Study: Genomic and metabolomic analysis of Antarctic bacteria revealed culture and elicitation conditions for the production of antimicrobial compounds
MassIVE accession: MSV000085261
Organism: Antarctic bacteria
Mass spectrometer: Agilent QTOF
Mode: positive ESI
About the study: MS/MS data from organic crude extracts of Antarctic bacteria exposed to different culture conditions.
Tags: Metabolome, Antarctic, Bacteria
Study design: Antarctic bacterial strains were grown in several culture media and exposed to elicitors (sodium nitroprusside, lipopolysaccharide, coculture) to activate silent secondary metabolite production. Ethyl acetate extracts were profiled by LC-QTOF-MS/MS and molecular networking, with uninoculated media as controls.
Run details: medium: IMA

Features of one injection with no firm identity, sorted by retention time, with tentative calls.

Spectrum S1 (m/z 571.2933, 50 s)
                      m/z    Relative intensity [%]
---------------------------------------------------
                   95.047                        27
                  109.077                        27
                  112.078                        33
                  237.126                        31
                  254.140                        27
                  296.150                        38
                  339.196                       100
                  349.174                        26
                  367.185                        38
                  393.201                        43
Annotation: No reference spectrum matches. Formula: undetermined. Small ions: 109.077 C6H9N2+.

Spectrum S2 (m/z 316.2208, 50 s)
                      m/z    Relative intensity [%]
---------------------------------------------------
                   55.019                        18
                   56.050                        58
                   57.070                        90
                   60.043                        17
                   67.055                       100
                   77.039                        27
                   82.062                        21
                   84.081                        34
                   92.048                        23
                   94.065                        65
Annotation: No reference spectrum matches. Formula candidates: C15H30N3O4+ 0.15. Small ions: 84.081 C5H10N+, 77.039 C6H5+, 67.055 C5H7+, 60.043 C2H6NO+, 57.070 C4H9+, 56.050 C3H6N+, 55.019 C3H3O+. Commonly read as 84.081 (lysine or pipecolate immonium), though other structures fit.

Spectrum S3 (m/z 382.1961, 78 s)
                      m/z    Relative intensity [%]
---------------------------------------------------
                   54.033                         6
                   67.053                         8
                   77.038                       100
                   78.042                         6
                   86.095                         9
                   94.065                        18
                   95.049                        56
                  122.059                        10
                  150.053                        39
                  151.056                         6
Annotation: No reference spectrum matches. Formula: undetermined. Small ions: 94.065 C6H8N+, 86.095 C5H12N+, 77.038 C6H5+, 54.033 C3H4N+.

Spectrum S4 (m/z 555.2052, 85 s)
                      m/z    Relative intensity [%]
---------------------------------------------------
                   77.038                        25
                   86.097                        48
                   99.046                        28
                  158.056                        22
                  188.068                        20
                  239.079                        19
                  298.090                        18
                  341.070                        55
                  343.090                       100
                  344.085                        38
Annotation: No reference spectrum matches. Formula: undetermined. Small ions: 86.097 C5H12N+, 77.038 C6H5+. Commonly read as 86.097 (leucine or isoleucine immonium), though other structures fit.

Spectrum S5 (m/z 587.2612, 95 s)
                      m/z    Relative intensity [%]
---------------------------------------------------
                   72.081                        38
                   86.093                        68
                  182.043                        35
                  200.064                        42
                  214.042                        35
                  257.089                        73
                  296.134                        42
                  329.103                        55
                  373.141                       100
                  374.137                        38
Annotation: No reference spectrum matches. Formula: undetermined. Small ions: 72.081 C4H10N+.

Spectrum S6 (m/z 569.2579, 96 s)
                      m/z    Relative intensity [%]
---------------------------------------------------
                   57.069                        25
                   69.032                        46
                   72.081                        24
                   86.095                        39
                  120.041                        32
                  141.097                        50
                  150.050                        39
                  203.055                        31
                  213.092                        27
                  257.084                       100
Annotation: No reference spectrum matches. Formula: undetermined. Small ions: 86.095 C5H12N+, 72.081 C4H10N+, 57.069 C4H9+. Commonly read as 86.095 (leucine or isoleucine immonium), though other structures fit.

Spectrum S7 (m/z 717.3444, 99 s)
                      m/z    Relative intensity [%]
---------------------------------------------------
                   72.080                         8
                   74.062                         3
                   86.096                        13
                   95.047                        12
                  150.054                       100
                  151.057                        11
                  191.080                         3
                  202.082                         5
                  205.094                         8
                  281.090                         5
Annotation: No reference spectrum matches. Formula: undetermined. Small ions: 86.096 C5H12N+, 72.080 C4H10N+.

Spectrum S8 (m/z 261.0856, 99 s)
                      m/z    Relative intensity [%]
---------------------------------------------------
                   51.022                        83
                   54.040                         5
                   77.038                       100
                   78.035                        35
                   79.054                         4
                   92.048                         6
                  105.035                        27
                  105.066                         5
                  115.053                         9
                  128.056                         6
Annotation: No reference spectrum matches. Formula candidates: C13H13N2O4+ 0.83. The first would be C13H12N2O4 as [M+H]+. Assuming C13H13N2O4+: fragments: 115.053 C9H7+, 92.048 C6H6N+, 78.035 C5H4N+, 77.038 C6H5+, 51.022 C4H3+.

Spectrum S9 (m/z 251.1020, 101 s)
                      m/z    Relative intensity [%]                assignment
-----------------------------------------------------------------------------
                   51.023                        28                   C4H3+
                   54.033                        12  C3H4N+ (C9H11NO4 lost)
                   65.038                         7  C5H5+ (C7H10N2O4 lost)
                   66.048                         3
                   67.054                        12   C5H7+ (C7H8N2O4 lost)
                   68.052                         4
                   77.038                       100  C6H5+ (C6H10N2O4 lost)
                   89.039                         3
                   93.055                         5  C3H9O3+ (C9H6N2O lost)
                   95.046                         4
Annotation: Likely formula C12H14N2O4 ([M+H]+, ion C12H15N2O4+). Estimated probability 0.72.

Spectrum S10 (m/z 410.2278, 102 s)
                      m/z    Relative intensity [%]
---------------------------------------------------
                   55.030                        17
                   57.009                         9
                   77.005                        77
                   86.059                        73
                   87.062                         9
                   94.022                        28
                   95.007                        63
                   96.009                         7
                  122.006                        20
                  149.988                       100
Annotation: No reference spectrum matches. Formula: undetermined. Small ions: 86.059 C4H8NO+, 55.030 C2H3N2+.

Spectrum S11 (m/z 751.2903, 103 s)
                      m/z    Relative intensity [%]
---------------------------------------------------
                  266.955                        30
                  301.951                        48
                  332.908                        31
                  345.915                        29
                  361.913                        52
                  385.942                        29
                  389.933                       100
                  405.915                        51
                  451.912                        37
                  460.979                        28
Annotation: Best ion formula, uncertain: C34H44N6NaO12+. Another ion of the same compound would help confirm this. Much of the strong signal is not assigned to this ion.

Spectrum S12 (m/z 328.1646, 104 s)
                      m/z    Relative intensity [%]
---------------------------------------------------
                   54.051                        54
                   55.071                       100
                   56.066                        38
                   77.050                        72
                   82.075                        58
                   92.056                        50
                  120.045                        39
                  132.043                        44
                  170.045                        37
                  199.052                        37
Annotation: The ion is C18H22N3O3+. Another ion of the same compound would help confirm this. Much of the strong signal is not assigned to this ion.

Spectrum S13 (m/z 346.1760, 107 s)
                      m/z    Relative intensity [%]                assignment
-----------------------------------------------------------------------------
                  120.045                        25                 C7H6NO+
                  134.058                       100                 C8H8NO+
                  148.037                        49
                  149.045                        34
                  160.038                        22 C9H6NO2+ (C9H18N2O2 lost)
                  161.071                        66 C9H9N2O+ (C9H15NO3 lost)
                  188.079                        39 C10H10N3O+ (C8H14O3 lost)
                  189.065                        56 C10H9N2O2+ (C8H15NO2 lost)
                  201.052                        74
                  216.075                        43 C11H10N3O2+ (C7H14O2 lost)
Annotation: Likely formula C18H23N3O4 ([M+H]+, ion C18H24N3O4+). Estimated probability 0.86.

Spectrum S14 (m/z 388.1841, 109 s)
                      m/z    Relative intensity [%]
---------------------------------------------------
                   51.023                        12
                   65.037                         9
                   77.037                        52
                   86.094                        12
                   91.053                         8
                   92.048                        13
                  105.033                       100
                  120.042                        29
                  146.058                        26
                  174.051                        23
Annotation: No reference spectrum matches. Formula candidates: C20H26N3O5+ 0.31. Small ions: 51.023 C4H3+.

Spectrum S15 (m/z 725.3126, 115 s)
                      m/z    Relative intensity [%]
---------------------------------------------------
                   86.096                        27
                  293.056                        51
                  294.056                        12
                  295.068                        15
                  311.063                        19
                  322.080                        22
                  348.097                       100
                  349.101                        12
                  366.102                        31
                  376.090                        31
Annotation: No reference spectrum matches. Formula: undetermined. Small ions: 86.096 C5H12N+. Commonly read as 86.096 (leucine or isoleucine immonium), though other structures fit.
